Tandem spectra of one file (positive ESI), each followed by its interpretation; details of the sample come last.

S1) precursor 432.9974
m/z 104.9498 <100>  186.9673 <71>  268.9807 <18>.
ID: Reads as inorganic or metal-containing ion. Estimated probability 0.80. Observed at 9.4 min.

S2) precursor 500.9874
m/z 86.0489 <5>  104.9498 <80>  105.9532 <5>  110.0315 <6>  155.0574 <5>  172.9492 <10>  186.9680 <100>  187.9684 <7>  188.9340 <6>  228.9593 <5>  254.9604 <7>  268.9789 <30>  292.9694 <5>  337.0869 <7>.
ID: Reads as inorganic or metal-containing ion. Estimated probability 0.80. Observed at 9.5 min.

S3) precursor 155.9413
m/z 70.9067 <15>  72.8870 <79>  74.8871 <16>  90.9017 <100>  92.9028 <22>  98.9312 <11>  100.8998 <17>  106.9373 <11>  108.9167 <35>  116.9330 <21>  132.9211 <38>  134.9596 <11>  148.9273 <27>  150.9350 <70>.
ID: Reads as inorganic or metal-containing ion. Estimated probability 0.80. Observed at 9.6 min.

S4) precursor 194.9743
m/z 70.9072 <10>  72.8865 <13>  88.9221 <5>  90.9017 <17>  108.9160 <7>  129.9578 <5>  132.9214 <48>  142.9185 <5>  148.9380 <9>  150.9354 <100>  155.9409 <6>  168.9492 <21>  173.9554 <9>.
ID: Reads as inorganic or metal-containing ion. Estimated probability 0.80. Observed at 9.7 min.

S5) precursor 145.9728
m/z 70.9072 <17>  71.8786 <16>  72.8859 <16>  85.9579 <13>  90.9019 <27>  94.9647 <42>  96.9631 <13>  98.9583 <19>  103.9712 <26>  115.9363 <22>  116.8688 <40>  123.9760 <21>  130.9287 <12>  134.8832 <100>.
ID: Reads as inorganic or metal-containing ion. Estimated probability 0.80. Observed at 9.8 min.

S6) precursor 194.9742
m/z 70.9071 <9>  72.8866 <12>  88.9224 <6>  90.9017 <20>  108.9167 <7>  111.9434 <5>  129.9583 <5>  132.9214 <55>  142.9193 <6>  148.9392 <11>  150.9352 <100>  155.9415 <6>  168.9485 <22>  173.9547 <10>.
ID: Reads as inorganic or metal-containing ion. Estimated probability 0.80. Observed at 9.7 min.

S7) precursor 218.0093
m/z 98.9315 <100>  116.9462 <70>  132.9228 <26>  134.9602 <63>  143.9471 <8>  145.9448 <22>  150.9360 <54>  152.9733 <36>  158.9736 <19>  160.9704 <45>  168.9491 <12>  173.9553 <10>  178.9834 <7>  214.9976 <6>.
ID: Reads as inorganic or metal-containing ion. Estimated probability 0.80. Observed at 9.8 min.

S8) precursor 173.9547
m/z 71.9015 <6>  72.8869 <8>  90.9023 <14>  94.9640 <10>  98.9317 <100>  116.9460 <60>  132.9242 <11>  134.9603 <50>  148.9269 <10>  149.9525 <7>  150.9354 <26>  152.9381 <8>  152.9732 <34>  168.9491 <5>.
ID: Reads as inorganic or metal-containing ion. Estimated probability 0.80. Observed at 9.6 min.

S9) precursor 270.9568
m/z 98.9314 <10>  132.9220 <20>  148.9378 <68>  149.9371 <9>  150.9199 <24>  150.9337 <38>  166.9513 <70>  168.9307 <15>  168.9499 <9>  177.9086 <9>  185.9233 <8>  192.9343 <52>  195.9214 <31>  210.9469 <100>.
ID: Reads as inorganic or metal-containing ion. Estimated probability 0.80. Observed at 9.8 min.

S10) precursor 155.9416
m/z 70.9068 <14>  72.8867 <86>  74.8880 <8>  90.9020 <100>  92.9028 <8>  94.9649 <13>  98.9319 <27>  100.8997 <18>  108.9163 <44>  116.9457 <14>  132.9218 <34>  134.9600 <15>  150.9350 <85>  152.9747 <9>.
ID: Reads as inorganic or metal-containing ion. Estimated probability 0.80. Observed at 9.7 min.

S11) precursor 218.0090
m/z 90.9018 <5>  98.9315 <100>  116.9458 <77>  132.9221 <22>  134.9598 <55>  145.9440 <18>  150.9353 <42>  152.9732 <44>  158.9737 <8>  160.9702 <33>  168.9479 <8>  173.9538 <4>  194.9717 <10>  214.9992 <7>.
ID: Reads as inorganic or metal-containing ion. Estimated probability 0.80. Observed at 9.7 min.

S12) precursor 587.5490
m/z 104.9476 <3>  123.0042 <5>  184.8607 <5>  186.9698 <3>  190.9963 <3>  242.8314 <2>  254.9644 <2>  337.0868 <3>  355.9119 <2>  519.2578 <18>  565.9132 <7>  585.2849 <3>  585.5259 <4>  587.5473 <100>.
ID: Reads as inorganic or metal-containing ion. A better scan would help confirm this. Estimated probability 0.78. Observed at 9.1 min.

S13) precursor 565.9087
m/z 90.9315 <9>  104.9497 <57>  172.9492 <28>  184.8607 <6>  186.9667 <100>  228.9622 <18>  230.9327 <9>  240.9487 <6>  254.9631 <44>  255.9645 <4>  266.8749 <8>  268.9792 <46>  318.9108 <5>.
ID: Reads as inorganic or metal-containing ion. Estimated probability 0.80. Observed at 9.4 min.

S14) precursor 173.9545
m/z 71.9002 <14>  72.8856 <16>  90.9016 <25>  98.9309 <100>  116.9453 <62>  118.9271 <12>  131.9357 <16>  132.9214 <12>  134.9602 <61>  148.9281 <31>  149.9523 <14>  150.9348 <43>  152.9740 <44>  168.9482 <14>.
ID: Reads as inorganic or metal-containing ion. Estimated probability 0.80. Observed at 9.6 min.

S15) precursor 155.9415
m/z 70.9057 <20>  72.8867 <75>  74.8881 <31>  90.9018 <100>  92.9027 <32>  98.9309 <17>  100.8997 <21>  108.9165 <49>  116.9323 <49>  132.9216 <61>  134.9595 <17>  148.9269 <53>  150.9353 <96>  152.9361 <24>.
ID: Reads as inorganic or metal-containing ion. Estimated probability 0.80. Observed at 9.6 min.

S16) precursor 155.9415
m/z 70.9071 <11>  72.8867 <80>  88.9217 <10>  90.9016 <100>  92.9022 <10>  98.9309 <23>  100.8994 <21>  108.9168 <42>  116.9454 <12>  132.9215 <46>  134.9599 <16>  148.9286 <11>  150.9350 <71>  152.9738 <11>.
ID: Reads as inorganic or metal-containing ion. Estimated probability 0.80. Observed at 9.7 min.

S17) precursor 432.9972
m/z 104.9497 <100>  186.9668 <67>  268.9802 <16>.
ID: Reads as inorganic or metal-containing ion. Estimated probability 0.80. Observed at 9.5 min.

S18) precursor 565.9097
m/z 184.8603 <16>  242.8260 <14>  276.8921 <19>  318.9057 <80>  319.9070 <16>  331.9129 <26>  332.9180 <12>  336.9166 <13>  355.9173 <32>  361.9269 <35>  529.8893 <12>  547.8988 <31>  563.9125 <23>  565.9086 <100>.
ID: Reads as inorganic or metal-containing ion. Estimated probability 0.80. Observed at 9.3 min.

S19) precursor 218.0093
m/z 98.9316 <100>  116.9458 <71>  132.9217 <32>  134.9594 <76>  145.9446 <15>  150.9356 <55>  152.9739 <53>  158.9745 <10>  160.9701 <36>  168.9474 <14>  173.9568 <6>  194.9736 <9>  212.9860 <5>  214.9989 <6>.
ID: Reads as inorganic or metal-containing ion. Estimated probability 0.80. Observed at 9.7 min.

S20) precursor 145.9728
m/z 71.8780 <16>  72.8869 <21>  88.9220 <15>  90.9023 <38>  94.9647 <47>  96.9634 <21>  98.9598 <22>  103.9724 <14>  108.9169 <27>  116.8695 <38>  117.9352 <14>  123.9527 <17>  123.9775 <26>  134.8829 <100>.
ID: Reads as inorganic or metal-containing ion. Estimated probability 0.80. Observed at 9.7 min.

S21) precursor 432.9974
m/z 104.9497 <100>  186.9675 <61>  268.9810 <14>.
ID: Reads as inorganic or metal-containing ion. Estimated probability 0.80. Observed at 9.5 min.

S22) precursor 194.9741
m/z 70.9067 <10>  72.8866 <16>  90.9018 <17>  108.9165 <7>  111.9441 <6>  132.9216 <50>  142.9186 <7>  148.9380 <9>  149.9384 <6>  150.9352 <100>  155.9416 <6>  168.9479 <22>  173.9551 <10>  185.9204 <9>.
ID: Reads as inorganic or metal-containing ion. Estimated probability 0.80. Observed at 9.6 min.

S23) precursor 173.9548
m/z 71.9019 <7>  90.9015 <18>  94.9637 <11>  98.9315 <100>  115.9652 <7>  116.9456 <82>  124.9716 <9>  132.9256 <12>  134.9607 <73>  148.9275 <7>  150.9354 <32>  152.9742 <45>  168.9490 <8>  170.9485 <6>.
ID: Reads as inorganic or metal-containing ion. Estimated probability 0.80. Observed at 9.7 min.

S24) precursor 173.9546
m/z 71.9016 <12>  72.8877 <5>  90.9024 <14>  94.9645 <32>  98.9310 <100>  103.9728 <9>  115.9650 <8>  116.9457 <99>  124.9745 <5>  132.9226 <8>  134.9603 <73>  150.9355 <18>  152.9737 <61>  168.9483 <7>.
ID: Reads as inorganic or metal-containing ion. Estimated probability 0.80. Observed at 9.7 min.

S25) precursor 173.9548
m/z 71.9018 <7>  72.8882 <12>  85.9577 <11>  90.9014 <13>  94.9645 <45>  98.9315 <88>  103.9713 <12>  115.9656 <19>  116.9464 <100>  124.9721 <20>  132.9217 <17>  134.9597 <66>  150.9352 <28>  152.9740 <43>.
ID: Reads as inorganic or metal-containing ion. Estimated probability 0.80. Observed at 9.8 min.

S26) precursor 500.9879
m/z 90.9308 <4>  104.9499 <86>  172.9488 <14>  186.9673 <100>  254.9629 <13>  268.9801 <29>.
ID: Reads as inorganic or metal-containing ion. Estimated probability 0.80. Observed at 9.5 min.

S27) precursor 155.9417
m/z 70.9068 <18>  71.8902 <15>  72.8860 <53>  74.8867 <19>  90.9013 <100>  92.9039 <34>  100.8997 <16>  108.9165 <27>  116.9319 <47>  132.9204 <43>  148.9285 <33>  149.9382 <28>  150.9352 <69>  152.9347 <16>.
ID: Reads as inorganic or metal-containing ion. Estimated probability 0.80. Observed at 9.6 min.

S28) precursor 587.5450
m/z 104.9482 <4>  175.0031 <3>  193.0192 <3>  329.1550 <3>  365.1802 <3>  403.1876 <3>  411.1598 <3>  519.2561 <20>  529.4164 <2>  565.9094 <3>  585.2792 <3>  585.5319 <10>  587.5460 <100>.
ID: Reads as inorganic or metal-containing ion. A better scan would help confirm this. Estimated probability 0.76. Observed at 9.0 min.

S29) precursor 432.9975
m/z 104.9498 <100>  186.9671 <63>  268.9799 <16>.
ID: Reads as inorganic or metal-containing ion. Estimated probability 0.80. Observed at 9.4 min.

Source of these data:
Acquired on: impact HD
Preparation in this study: Culture extracts by C18 SPE, resuspended in 80% methanol with amitriptyline standard; UltiMate 3000 UPLC, Kinetex C18 column (50x2.1 mm), Maxis Q-TOF, ESI positive, 5-100% acetonitrile gradient.
Study design: Four DSMZ bacterial strains were cultured in four DSMZ media at two temperatures and extracted with methanol or water by C18 SPE. The exometabolome was profiled by LC-MS/MS to validate the predicted ngercheumicin nonribosomal peptide cluster of Photobacterium galatheae.
Run type: medium control
Medium: DSMZ medium 1
Setting: growth temperature 28 C
Extract: methanol
Study: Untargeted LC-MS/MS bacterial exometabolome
Keywords: Natural products
